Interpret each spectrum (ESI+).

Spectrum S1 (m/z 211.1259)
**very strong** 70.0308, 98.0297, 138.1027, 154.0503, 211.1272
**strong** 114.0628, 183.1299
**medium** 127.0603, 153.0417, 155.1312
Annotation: Losses from the precursor: CO to 183.1299. Formula: undetermined. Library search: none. Observed at 4.0 min.

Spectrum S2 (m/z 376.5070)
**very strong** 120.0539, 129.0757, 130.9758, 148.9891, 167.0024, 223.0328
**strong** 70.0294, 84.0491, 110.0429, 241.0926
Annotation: Reads as inorganic or metal-containing ion. This scan alone may not settle the call. Observed at 4.3 min.

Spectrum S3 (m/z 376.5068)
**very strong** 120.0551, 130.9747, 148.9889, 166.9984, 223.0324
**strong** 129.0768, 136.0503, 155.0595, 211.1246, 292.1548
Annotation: Reads as inorganic or metal-containing ion. This scan alone may not settle the call. Observed at 4.3 min.

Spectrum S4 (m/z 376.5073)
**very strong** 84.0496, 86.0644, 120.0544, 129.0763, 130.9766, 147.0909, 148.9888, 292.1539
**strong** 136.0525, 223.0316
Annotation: Reads as inorganic or metal-containing ion. This scan alone may not settle the call. Observed at 4.3 min.

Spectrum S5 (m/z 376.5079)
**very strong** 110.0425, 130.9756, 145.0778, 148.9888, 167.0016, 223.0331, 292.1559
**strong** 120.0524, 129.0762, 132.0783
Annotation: Reads as inorganic or metal-containing ion. This scan alone may not settle the call. Observed at 4.4 min.

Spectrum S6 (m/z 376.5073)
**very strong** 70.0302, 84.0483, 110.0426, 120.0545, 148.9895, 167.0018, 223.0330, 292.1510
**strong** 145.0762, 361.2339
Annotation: Reads as inorganic or metal-containing ion. This scan alone may not settle the call. Observed at 4.4 min.

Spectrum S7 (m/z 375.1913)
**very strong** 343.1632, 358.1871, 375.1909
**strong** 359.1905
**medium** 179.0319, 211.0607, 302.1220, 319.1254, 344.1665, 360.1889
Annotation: Losses from the precursor: CH4O to 343.1632. Ion formula probably C20H27N2O5+. This ion alone may not settle the call. Observed at 4.6 min.

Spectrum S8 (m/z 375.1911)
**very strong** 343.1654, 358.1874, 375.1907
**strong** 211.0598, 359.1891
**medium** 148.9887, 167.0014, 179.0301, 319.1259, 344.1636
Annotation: Ion formula probably C20H27N2O5+. This ion alone may not settle the call. Observed at 4.7 min.

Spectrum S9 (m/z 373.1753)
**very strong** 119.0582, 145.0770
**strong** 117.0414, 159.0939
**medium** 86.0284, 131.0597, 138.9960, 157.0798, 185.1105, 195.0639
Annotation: Ion formula probably C20H25N2O5+. This ion alone may not settle the call. Observed at 5.7 min.

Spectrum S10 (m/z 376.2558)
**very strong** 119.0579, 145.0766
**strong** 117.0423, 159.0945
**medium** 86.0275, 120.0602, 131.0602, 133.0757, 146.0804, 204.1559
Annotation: Fragments with one fitting formula: 133.0757 C8H9N2+, 131.0602 C8H7N2+. Formula: undetermined. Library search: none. Observed at 5.8 min.

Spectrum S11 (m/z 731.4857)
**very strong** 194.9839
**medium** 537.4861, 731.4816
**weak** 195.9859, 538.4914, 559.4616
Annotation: Ion formula probably C37H73NaO10P+. Observed at 6.2 min.

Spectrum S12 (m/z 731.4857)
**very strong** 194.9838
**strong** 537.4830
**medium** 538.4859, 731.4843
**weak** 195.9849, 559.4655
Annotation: Ion formula probably C37H73NaO10P+. This ion alone may not settle the call. Observed at 6.3 min.

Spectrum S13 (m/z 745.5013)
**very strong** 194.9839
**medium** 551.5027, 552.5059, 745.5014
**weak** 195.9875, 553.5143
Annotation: Ion formula probably C38H75NaO10P+. Observed at 6.4 min.

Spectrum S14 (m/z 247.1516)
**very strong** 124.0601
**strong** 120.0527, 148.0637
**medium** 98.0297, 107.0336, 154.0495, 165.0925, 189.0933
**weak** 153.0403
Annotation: Formula: undetermined. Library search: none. Observed at 6.4 min.

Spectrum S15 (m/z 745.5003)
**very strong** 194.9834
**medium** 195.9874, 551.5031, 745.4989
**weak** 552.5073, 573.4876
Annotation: Ion formula probably C38H75NaO10P+. Observed at 6.4 min.

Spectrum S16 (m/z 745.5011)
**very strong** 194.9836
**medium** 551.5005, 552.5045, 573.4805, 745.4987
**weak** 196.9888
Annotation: Ion formula probably C38H75NaO10P+. Observed at 6.4 min.

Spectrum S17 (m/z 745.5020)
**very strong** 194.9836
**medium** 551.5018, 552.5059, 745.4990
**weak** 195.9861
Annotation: Ion formula probably C38H75NaO10P+. Observed at 6.5 min.

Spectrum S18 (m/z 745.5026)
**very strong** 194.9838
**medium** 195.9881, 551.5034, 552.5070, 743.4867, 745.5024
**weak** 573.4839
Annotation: Ion formula probably C38H75NaO10P+. Observed at 6.5 min.

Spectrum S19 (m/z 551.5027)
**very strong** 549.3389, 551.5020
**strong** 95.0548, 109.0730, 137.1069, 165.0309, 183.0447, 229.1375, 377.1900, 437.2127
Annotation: Fragments with one fitting formula: 137.1069 C8H13N2+. Formula: undetermined. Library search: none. Observed at 6.6 min.

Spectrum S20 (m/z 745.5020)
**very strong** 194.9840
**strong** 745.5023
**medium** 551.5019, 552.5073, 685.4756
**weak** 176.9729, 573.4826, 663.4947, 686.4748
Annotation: Ion formula probably C38H75NaO10P+. Observed at 6.6 min.

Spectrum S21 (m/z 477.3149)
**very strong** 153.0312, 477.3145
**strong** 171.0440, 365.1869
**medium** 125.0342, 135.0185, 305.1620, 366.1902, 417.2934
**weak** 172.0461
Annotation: Losses from the precursor: C2H4O2 to 417.2934. Fragments with one fitting formula: 125.0342 C5H5N2O2+. Formula: undetermined. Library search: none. Observed at 6.7 min.

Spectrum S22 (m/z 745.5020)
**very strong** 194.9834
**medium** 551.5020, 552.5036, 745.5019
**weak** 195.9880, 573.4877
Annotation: Ion formula probably C38H75NaO10P+. Observed at 6.7 min.

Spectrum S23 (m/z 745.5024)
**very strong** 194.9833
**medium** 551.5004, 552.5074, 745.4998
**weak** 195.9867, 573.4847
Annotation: Ion formula probably C38H75NaO10P+. Observed at 6.7 min.

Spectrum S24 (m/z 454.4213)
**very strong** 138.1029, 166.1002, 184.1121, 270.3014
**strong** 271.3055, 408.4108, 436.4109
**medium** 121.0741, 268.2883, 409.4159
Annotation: Losses from the precursor: H2O to 436.4109. Fragments with one fitting formula: 138.1029 C7H12N3+. Formula: undetermined. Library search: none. Observed at 6.7 min.

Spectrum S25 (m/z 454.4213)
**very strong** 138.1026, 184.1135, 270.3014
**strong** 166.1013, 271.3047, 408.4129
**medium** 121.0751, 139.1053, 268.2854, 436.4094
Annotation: Losses from the precursor: H2O to 436.4094. Fragments with one fitting formula: 138.1026 C7H12N3+. Formula: undetermined. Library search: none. Observed at 6.8 min.

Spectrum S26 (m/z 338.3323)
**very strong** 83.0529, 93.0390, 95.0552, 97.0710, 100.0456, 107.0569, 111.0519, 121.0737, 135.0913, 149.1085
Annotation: Fragments with one fitting formula: 135.0913 C8H11N2+. Formula: undetermined. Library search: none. Observed at 6.8 min.

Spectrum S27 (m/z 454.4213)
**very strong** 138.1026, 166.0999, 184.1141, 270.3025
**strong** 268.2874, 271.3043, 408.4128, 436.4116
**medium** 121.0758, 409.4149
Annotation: Fragments with one fitting formula: 138.1026 C7H12N3+, 121.0758 C7H9N2+. Formula: undetermined. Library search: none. Observed at 6.8 min.

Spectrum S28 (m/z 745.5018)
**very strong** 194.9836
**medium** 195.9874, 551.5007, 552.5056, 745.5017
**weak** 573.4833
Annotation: Ion formula probably C38H75NaO10P+. Observed at 6.8 min.

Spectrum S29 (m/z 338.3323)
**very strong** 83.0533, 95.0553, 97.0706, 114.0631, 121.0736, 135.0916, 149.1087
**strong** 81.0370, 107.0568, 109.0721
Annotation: Fragments with one fitting formula: 135.0916 C8H11N2+. Formula: undetermined. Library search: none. Observed at 6.8 min.

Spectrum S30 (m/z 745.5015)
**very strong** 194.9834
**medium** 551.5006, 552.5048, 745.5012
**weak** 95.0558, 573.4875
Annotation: Ion formula probably C38H75NaO10P+. Observed at 6.8 min.

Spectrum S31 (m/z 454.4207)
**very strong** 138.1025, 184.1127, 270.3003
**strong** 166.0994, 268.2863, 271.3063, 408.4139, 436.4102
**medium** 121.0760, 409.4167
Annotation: Losses from the precursor: H2O to 436.4102, CH2O2 to 408.4139. Fragments with one fitting formula: 138.1025 C7H12N3+, 121.0760 C7H9N2+. Formula: undetermined. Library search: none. Observed at 6.8 min.

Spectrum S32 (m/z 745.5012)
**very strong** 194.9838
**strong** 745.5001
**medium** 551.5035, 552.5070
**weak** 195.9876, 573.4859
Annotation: Ion formula probably C38H75NaO10P+. Observed at 6.9 min.

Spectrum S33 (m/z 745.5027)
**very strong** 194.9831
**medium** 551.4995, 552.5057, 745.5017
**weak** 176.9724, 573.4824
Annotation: Ion formula probably C40H74O10P+. This spectrum alone may not be enough to confirm it. Observed at 6.9 min.

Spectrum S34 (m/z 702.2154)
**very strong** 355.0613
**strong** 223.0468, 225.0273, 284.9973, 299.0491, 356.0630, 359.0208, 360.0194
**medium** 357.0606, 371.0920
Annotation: Tentative formulas, best first: C32H36N3O15+ (score 0.28, explains 100%). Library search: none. Observed at 6.9 min.

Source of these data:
Species named by the depositors: Skin microbe isolates
Acquired on: impact HD
Preparation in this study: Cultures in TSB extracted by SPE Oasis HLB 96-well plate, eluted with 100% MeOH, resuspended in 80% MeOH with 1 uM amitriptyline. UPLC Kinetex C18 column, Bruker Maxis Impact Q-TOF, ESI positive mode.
Medium: TSB
Setting: human skin isolate
Extract: SPE HLB, 100% MeOH elution
Material: culture extract of skin isolate
Study: Human Skin Microbiome Isolates
Keywords: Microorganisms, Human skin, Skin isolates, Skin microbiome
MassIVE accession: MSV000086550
